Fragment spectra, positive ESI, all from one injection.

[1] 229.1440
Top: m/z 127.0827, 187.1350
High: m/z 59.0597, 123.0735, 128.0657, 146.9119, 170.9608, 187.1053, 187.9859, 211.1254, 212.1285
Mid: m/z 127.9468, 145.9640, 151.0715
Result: Best ion formula, uncertain: C12H21O4+. This spectrum alone may not be enough to confirm it. Retention time: 8 s.

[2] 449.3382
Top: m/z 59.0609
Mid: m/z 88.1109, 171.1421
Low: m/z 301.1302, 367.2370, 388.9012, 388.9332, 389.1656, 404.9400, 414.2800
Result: Low-mass fragments fit 59.0609 C2H7N2+. Candidate ion formulas, none certain: C26H45N2O4+ (35% of fragment height). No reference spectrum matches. Retention time: 12 s.

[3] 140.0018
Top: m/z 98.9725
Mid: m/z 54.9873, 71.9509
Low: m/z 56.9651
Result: Likely inorganic or metal-containing ion. Retention time: 16 s.

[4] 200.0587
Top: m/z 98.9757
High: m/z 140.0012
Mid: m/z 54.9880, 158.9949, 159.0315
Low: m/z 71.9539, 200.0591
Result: Probably not a sample metabolite as such: calcium adduct ion, CaC7H14NO3+. Retention time: 17 s.

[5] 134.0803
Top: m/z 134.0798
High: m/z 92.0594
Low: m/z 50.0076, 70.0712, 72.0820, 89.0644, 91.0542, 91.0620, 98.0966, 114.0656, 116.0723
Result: Best ion formula, uncertain: C5H12NO3+. Retention time: 22 s.

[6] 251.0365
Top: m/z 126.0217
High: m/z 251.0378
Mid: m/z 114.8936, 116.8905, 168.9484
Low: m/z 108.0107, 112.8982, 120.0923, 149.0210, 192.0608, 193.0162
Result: [2M+H]+ of C2H7NO3S; best candidate, uncertain: Taurine, NCCS(=O)(=O)O. This ion alone may not settle the call. Retention time: 22 s.

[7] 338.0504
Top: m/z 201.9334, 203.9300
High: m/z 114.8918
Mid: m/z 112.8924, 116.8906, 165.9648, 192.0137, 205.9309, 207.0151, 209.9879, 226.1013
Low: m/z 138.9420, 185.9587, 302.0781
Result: Likely inorganic or metal-containing ion. Retention time: 23 s.

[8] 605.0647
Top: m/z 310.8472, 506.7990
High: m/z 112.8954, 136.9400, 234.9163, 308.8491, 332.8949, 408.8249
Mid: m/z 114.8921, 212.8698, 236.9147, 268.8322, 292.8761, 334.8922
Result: Likely inorganic or metal-containing ion. Retention time: 23 s.

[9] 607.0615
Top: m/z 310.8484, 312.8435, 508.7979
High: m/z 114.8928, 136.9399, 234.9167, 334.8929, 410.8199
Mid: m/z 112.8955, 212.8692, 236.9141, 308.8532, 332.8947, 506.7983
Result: Likely inorganic or metal-containing ion. Retention time: 23 s.

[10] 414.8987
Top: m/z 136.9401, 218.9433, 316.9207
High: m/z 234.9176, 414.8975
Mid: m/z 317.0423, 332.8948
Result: Likely inorganic or metal-containing ion. Retention time: 25 s.

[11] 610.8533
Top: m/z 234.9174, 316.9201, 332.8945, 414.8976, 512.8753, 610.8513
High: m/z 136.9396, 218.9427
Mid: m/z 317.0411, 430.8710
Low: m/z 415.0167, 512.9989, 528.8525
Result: Likely inorganic or metal-containing ion. Retention time: 26 s.

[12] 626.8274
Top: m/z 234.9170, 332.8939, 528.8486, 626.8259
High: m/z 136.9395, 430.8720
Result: Likely inorganic or metal-containing ion. Retention time: 26 s.

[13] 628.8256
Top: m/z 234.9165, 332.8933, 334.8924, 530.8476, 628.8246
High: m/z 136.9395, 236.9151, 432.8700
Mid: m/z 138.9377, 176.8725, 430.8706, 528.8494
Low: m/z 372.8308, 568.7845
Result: Likely inorganic or metal-containing ion. Retention time: 26 s.

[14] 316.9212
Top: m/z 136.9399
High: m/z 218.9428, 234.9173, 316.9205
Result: Probably not a sample metabolite as such: salt cluster ion, C4H9O8PNaK2+. Retention time: 27 s.

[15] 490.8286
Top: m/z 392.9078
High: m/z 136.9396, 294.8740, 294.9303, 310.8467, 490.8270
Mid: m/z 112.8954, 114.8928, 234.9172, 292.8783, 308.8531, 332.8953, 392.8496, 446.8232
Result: Likely inorganic or metal-containing ion. Retention time: 27 s.

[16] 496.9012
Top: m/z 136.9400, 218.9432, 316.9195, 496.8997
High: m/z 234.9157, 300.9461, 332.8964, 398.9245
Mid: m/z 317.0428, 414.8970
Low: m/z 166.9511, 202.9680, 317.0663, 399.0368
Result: Likely inorganic or metal-containing ion. Retention time: 27 s.

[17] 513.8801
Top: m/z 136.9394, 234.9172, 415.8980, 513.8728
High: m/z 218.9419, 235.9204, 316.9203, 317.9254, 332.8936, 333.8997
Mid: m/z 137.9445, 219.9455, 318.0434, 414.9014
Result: Likely inorganic or metal-containing ion. Retention time: 28 s.

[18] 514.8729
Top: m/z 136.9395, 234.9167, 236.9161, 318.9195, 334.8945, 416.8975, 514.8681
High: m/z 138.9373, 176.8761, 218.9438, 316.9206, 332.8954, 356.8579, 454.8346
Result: Likely inorganic or metal-containing ion. Retention time: 28 s.

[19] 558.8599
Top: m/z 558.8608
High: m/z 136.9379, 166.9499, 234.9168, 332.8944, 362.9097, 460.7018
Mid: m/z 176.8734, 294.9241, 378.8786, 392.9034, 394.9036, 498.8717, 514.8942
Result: Likely inorganic or metal-containing ion. Retention time: 28 s.

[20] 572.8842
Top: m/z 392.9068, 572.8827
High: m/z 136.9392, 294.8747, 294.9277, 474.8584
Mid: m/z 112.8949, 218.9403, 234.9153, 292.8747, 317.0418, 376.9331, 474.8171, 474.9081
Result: Likely inorganic or metal-containing ion. Retention time: 28 s.

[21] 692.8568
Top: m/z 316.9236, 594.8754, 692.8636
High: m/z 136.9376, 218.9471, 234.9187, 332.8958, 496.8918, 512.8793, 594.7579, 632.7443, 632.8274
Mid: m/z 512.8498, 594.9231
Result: Likely inorganic or metal-containing ion. Retention time: 29 s.

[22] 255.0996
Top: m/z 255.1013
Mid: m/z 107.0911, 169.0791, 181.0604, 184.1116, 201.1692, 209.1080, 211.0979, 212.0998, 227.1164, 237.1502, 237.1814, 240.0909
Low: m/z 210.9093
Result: Formula: undetermined. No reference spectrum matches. Retention time: 30 s.

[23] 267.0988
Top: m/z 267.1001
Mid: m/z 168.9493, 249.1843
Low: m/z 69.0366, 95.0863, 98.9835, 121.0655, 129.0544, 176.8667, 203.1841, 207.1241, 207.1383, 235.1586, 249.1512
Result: Low-mass fragments fit 121.0655 C8H9O+, 95.0863 C7H11+. Formula: undetermined. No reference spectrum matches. Retention time: 30 s.

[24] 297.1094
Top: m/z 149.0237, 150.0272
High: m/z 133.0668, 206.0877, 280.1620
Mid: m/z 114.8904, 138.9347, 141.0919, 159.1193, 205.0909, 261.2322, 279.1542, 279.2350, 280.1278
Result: Best ion formula, uncertain: C18H17O4+. Retention time: 30 s.

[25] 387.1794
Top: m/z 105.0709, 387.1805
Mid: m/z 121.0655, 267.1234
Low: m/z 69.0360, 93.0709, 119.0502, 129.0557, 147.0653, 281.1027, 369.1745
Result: Composition C22H27O6+; not identified further. This scan alone may not settle the call. Retention time: 31 s.

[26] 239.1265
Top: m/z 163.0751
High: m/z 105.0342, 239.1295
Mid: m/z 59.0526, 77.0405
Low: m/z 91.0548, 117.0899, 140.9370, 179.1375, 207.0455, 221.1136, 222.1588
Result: Candidate ion formulas, none certain: C13H19O4+ (46% of fragment height). If right, neutral C13H18O4, [M+H]+. Assuming C13H19O4+: main product ions: 163.0751 C10H11O2+, 105.0342 C7H5O+. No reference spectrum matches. Retention time: 32 s.

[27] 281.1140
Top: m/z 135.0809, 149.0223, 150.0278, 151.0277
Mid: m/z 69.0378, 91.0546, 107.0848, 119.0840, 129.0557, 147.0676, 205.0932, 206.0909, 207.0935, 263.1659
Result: Best ion formula, uncertain: C13H17N2O5+. This spectrum alone may not be enough to confirm it. Retention time: 32 s.
Structure candidates for C13H16N2O5 [M+H]+, most likely first: H-phe-asp-oh, NC(Cc1ccccc1)C(=O)NC(CC(=O)O)C(=O)O: 0.40; something else: 0.60

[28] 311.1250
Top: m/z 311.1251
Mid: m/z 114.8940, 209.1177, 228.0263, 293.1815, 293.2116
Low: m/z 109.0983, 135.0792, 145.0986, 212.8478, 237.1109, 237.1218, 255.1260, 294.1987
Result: Best ion formula, uncertain: C14H19N2O6+. This spectrum alone may not be enough to confirm it. Retention time: 32 s.

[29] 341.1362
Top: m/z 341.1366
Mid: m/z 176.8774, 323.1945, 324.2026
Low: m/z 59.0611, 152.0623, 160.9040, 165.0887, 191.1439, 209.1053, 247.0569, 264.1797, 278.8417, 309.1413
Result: Low-mass fragments fit 59.0611 C2H7N2+. Formula: undetermined. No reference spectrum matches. Retention time: 33 s.

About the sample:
Organism or sample type: Mus musculus
Study design: Tibialis anterior muscle from wild type mice and mdx/mTR mice, a model of muscular dystrophy, was profiled by metabolomics and shotgun lipidomics. The two genotype groups (6 mice each) are compared.
Genotype: wild type
Method: positive mode
Material: tibialis anterior skeletal muscle
Data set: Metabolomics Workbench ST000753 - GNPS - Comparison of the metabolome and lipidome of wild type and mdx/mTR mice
Keywords: Metabolomics Workbench, ST000753, MS analysis
MassIVE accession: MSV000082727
